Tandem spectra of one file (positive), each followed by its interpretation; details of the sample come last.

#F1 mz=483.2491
483.250 100 C23H41NaO7P+ precursor
148.999 35 C2H7NaO4P+
335.262 15
107.087 5
357.237 5
259.095 5
95.086 4 C7H11+
251.068 4
358.242 4
223.034 3 C5H13NaO6P+
336.269 2
104.108 2
123.115 2
123.037 2
252.073 2
261.226 2
93.073 2
310.110 2
Annotation?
[M+Na]+ of C23H41O7P; a weak lead is CCC=CCC=CCC=CCCCCCCCC(=O)OCC(O)COP(=O)(O)OCC or something close to it. Likely class: Glycerophospholipids. This ion alone may not settle the call. Estimated probability 0.50. Eluted at 454 s.

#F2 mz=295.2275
277.217 100 C18H29O2+ (H2O lost)
151.113 33
278.221 26
231.209 12
165.128 10 C11H17O+ (C7H14O2 lost)
95.049 8 C6H7O+
81.070 8 C6H9+
133.101 8 C10H13+ (C8H18O3 lost)
147.116 7 C11H15+ (C7H16O3 lost)
135.118 7
207.138 7 C13H19O2+ (C5H12O lost)
249.219 7
123.118 7 C9H15+ (C9H16O3 lost)
81.034 6 C5H5O+
107.084 6
105.066 6
95.085 6 C7H11+
295.228 6 C18H31O3+ precursor
What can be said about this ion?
Likely the lipid FA 18:3;O (C18H30O3, [M+H]+). Estimated probability 0.73. Eluted at 453 s.

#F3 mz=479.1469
251.068 100 C14H12NaO3+
269.081 11 C16H13O4+
252.072 10
335.266 9
149.000 4
81.069 4
274.906 4
405.194 4
135.014 3
424.288 3
265.176 3
179.066 3
368.676 3
266.182 3
366.093 3
391.083 3
458.341 3
476.256 3
What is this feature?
Best ion formula, uncertain: C28H24NaO6+. Likely class: Pyrans. Estimated probability 0.58. Eluted at 452 s.

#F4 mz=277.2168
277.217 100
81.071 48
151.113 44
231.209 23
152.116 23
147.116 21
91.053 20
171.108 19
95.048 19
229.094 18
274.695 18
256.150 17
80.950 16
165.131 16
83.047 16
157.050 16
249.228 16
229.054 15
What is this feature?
Best ion formula, uncertain: C18H29O2+. Some main peaks are unassigned, so the spectrum may be mixed. Eluted at 453 s.

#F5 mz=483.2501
483.249 100 C23H41NaO7P+ precursor
148.997 34 C2H7NaO4P+
335.257 9
259.098 7
135.117 5 C10H15+
336.259 4
481.322 4
93.070 3 C7H9+
213.046 3
357.235 3
196.115 3
145.097 3
363.109 3
323.121 2
441.117 2
81.071 2 C6H9+
337.264 2
435.280 2
What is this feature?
Ion C23H41NaO7P+, likely [M+Na]+ of C23H41O7P; structure open. A better scan would help confirm this. Estimated probability 0.77. Eluted at 453 s.
Chance of each structure for C23H41O7P [M+Na]+: CCC=CCC=CCC=CCCCCCCCC(=O)OCC(O)COP(=O)(O)OCC (0.31); other (0.69)

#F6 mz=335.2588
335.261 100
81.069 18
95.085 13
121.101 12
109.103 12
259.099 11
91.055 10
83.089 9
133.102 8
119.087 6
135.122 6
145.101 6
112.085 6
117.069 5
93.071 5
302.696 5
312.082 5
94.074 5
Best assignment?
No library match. No formula scored well. By mass alone: 145.101 C11H13+, 133.102 C10H13+, 121.101 C9H13+, 91.055 C7H7+, 81.069 C6H9+. Possible markers: 91.055 (benzyl or tropylium). Eluted at 454 s.

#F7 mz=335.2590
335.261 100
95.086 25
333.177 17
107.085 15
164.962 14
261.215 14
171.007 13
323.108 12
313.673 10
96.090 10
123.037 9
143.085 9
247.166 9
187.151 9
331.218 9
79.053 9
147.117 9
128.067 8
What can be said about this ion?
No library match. No formula scored well. By mass alone: 147.117 C11H15+, 95.086 C7H11+. Eluted at 453 s.

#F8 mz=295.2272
277.217 100 C18H29O2+ (H2O lost)
151.113 23 C10H15O+ (C8H16O2 lost)
81.033 19 C5H5O+
165.129 18 C11H17O+ (C7H14O2 lost)
278.222 16
135.116 10
147.117 10 C11H15+ (C7H16O3 lost)
107.085 9 C8H11+ (C10H20O3 lost)
93.070 9 C7H9+
259.207 9 C18H27O+ (2 H2O lost)
95.050 8 C6H7O+
79.054 7 C6H7+
163.147 7
121.101 7 C9H13+ (C9H18O3 lost)
147.084 5
295.226 5 C18H31O3+ precursor
232.213 5
249.220 5
Identity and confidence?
Ion C18H31O3+, likely [M+H]+ of C18H30O3; structure open. Estimated probability 0.71. Eluted at 451 s.

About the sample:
Organism: Citrus sinensis
MS platform: maXis 4G
Preparation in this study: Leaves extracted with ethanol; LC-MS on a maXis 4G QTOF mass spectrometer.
Material: leaf
Method: maXis 4G LC-MS
Extract: ethanol
Project: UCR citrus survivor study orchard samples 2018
